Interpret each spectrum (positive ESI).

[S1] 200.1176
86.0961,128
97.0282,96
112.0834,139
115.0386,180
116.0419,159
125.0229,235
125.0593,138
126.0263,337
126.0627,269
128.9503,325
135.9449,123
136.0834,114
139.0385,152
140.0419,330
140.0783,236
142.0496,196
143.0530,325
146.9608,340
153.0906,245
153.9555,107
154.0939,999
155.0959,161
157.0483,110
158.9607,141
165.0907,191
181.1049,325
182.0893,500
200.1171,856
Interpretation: Unknown. RT 113 s.

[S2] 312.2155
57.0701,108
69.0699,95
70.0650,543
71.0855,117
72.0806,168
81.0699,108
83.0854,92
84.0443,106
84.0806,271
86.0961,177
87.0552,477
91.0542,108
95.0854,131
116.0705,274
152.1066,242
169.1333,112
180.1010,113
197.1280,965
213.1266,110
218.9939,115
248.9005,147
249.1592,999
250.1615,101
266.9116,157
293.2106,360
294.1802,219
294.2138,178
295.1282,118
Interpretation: Tentative composition C17H30NO4+. This scan alone may not settle the call. RT 114 s.

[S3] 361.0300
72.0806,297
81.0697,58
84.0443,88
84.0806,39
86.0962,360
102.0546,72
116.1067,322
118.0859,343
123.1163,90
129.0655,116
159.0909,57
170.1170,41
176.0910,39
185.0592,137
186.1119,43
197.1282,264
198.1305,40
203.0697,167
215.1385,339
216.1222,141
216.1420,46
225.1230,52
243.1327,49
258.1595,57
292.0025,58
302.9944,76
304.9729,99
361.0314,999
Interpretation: By mass alone: 159.0909 C10H11N2+, 129.0655 C5H9N2O2+, 123.1163 C9H15+, 118.0859 C5H12NO2+, 116.1067 C6H14NO+, 102.0546 C4H8NO2+, 86.0962 C5H12N+, 84.0806 C5H10N+, 84.0443 C4H6NO+, 81.0697 C6H9+, 72.0806 C4H10N+. Commonly read as 159.0909 (tryptophan immonium), 86.0962 (leucine or isoleucine immonium), 84.0443 (glutamate or glutamine fragment), though other structures fit. RT 113 s.

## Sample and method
Organism: Alternaria
Instrument: Q Exactive
Study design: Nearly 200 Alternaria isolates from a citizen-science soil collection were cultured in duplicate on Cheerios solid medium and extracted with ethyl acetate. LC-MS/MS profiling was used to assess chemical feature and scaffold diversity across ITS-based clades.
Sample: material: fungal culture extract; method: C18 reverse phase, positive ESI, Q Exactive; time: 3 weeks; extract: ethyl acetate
Data set: Chemical and Genetic Fungal Diversity
